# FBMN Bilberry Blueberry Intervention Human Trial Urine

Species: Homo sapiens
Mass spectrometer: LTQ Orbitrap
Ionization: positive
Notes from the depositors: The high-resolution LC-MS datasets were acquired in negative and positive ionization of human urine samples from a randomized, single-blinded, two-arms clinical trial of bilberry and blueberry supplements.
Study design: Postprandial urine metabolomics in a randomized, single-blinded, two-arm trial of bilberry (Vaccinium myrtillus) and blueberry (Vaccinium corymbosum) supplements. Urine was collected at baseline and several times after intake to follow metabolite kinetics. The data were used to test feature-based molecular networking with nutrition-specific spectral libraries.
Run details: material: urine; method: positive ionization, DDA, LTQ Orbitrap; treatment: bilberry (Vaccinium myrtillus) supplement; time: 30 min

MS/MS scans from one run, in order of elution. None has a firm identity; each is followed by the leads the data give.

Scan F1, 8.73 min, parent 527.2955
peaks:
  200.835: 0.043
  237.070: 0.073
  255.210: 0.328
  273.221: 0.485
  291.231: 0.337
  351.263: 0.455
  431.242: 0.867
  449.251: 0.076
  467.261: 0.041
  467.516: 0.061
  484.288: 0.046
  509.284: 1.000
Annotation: Precursor loses H2O to 509.284, C6H8O6 to 351.263. Ranked ion formulas (unconfirmed): C26H43N2O9+ 0.89. Assuming C26H43N2O9+: fragment formulas: 509.284 C26H41N2O8+, 484.288 C25H42NO8+, 467.261 C25H39O8+, 449.251 C25H37O7+, 431.242 C25H35O6+, 351.263 C20H35N2O3+, 291.231 C19H31O2+, 273.221 C19H29O+, 255.210 C19H27+, 237.070 C7H13N2O7+. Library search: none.

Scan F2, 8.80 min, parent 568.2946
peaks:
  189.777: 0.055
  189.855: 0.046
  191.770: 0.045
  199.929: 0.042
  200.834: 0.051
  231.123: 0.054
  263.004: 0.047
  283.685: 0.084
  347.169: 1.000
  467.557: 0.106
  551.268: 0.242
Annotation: Precursor loses NH3 to 551.268. No confident formula. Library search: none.

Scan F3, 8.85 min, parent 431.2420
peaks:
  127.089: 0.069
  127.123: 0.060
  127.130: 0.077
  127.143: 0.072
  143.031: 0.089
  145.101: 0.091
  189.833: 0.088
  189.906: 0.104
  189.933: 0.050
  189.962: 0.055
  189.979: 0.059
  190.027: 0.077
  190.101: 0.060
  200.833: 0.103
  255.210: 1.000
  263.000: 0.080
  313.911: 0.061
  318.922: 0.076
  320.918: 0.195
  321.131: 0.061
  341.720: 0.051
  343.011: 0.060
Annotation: Tentative composition C25H35O6+.
Annotated peaks: 255.210 C19H27+ | 145.101 C11H13+

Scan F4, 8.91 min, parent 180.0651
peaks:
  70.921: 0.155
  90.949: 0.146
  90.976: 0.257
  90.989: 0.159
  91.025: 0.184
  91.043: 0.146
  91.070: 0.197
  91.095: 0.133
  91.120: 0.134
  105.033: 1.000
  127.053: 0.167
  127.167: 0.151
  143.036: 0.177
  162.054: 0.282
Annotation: Ion C9H10NO3+, likely [M+H]+ of C9H9NO3; structure open. Much of the strong signal is not assigned to this ion.

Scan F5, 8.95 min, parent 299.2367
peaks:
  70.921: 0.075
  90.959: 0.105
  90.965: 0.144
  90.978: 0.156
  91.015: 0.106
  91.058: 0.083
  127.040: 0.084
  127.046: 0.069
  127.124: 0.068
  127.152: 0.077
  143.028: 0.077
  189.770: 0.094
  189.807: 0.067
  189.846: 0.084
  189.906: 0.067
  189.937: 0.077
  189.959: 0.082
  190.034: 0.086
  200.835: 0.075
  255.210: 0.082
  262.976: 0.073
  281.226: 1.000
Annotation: Tentative composition C21H31O+.
Annotated peaks: 281.226 C21H29+ | 255.210 C19H27+

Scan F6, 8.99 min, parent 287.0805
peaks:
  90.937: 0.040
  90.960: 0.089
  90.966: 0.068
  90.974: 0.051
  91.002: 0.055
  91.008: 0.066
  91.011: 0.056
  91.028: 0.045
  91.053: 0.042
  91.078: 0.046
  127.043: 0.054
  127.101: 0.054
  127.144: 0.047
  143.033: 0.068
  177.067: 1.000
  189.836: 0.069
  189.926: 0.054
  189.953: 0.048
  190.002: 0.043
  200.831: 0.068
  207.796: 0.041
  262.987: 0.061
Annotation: Ion C9H21O6P2+, likely [M+H]+ of C9H20O6P2; structure open.
Chance of each structure for C9H20O6P2 [M+H]+: CCC1(COP(C)(=O)OC)COP(C)(=O)OC1 (0.38) | something else (0.62)
Annotated peaks: 177.067 C7H14O3P+ | 91.053 C7H7+

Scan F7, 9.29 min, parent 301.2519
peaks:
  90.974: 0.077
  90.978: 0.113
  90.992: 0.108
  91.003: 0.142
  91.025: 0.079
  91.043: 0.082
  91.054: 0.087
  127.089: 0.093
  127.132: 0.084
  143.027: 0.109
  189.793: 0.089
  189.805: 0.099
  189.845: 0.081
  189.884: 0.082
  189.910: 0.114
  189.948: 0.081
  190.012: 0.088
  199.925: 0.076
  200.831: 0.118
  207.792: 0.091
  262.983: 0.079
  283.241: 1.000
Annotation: Tentative composition C21H33O+.
Chance of each structure: 3alpha-hydroxy-5alpha-pregnan-20-one, CC(=O)C1CCC2C3CCC4CC(O)CCC4(C)C3CCC12C as [M+H-H2O]+ (0.30) | C=C=C1CCC2C3CCC4CC(O)CCC4(C)C3CC(C)C12 as [M+H]+ (0.05) | 5alpha-Pregn-2-en-20-one, CC(=O)C1CCC2C3CCC4CC=CCC4(C)C3CCC12C as [M+H]+ (0.05) | something else (0.60)
Annotated peaks: 283.241 C21H31+ | 91.054 C7H7+

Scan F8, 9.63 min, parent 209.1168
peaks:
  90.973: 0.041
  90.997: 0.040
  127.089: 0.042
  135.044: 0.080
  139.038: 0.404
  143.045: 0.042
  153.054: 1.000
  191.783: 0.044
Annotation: Ion C12H17O3+, likely [M+H]+ of C12H16O3; structure open. This scan alone may not settle the call.
Annotated peaks: 153.054 C8H9O3+ | 139.038 C7H7O3+ | 135.044 C8H7O2+

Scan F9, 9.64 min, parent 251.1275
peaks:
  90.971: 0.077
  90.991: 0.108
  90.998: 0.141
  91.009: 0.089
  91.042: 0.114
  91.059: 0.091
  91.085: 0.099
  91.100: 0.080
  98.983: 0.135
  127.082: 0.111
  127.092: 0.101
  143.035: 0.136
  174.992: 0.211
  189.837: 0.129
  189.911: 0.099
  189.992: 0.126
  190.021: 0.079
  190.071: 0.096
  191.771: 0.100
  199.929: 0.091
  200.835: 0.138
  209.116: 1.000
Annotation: Tentative composition C14H19O4+. Much of the strong signal is not assigned to this ion.

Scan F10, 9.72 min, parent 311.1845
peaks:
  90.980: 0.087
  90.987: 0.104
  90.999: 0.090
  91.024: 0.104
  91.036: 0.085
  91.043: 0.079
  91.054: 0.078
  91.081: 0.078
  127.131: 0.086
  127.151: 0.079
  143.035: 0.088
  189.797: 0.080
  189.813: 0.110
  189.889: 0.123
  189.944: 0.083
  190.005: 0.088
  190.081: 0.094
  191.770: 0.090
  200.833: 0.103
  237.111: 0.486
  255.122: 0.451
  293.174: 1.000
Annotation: Tentative composition C17H27O5+.
Annotated peaks: 293.174 C17H25O4+ | 255.122 C13H19O5+ | 237.111 C13H17O4+ | 91.054 C7H7+

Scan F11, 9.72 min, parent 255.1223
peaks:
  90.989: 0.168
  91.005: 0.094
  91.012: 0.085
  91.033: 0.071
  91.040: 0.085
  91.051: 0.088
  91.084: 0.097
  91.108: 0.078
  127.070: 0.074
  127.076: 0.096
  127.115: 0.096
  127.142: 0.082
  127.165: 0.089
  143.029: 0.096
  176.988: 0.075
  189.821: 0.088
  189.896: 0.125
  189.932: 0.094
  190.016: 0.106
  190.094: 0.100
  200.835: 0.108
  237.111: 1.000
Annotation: Tentative composition C13H19O5+.
Annotated peaks: 237.111 C13H17O4+ | 91.040 C3H7O3+

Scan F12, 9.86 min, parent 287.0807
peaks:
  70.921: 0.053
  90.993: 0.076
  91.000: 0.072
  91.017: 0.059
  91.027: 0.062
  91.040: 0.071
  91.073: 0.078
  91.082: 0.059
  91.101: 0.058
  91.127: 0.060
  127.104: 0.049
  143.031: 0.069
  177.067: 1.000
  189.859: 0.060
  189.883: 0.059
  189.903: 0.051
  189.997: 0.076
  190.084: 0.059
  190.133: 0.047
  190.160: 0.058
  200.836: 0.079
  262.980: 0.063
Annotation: Tentative composition C9H21O6P2+.
Chance of each structure for C9H20O6P2 [M+H]+: CCC1(COP(C)(=O)OC)COP(C)(=O)OC1 (0.45) | something else (0.55)
Annotated peaks: 177.067 C7H14O3P+

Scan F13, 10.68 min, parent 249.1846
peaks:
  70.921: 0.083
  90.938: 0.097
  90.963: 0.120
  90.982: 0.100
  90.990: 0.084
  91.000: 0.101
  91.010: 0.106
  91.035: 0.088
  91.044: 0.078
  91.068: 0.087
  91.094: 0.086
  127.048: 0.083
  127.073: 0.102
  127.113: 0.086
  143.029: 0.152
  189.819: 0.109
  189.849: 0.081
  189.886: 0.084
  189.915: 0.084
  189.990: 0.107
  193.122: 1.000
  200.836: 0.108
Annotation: Tentative composition C16H25O2+.
Annotated peaks: 193.122 C12H17O2+

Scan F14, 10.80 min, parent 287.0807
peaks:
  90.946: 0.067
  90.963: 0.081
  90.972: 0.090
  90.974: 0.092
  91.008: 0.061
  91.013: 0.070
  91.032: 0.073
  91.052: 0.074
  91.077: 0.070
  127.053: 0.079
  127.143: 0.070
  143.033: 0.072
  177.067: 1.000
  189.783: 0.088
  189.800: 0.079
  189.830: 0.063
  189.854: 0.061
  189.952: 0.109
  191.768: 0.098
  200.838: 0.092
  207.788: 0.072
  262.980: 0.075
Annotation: Tentative composition C9H21O6P2+.
Chance of each structure for C9H20O6P2 [M+H]+: CCC1(COP(C)(=O)OC)COP(C)(=O)OC1 (0.38) | something else (0.62)
Annotated peaks: 177.067 C7H14O3P+

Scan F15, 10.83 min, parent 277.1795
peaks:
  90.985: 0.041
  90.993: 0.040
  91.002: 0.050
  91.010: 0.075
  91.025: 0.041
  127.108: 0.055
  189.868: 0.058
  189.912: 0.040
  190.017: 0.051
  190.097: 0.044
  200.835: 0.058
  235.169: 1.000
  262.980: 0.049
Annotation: Ion C17H25O3+, likely [M+H]+ of C17H24O3; structure open.
Annotated peaks: 235.169 C15H23O2+

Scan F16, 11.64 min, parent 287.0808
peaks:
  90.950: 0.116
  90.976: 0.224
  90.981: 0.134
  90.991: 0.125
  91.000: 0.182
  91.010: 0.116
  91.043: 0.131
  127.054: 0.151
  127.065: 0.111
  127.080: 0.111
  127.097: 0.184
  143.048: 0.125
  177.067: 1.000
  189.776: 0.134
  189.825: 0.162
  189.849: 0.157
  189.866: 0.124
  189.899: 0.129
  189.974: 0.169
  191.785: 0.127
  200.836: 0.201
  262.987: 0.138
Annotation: Tentative composition C9H21O6P2+. This scan alone may not settle the call. Much of the strong signal is not assigned to this ion.
